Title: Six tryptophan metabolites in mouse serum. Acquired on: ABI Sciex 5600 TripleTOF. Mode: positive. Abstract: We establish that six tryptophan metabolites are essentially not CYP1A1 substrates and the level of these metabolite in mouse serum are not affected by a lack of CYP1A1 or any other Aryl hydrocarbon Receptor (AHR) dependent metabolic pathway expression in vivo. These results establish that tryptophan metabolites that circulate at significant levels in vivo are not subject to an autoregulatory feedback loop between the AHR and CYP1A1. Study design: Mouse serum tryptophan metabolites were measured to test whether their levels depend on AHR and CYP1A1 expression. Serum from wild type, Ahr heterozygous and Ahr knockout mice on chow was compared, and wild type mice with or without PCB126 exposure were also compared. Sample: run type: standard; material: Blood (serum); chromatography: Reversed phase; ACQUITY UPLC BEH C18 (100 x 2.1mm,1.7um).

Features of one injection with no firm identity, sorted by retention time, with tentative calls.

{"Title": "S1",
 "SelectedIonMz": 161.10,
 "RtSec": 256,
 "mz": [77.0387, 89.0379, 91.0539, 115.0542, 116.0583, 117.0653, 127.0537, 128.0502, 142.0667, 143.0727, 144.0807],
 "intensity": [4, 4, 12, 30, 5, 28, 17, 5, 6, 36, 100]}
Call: Reads as inorganic or metal-containing ion. A better scan would help confirm this.

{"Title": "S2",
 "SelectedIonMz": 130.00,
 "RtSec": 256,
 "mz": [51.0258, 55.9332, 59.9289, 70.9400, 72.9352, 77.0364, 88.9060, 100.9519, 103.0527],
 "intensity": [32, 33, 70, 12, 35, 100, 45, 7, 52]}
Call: Reads as inorganic or metal-containing ion. A better scan would help confirm this.

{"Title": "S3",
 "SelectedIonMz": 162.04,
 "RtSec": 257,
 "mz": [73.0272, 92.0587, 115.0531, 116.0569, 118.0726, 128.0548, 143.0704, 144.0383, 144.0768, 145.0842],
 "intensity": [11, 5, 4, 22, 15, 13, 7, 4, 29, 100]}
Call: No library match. Formula: undetermined.
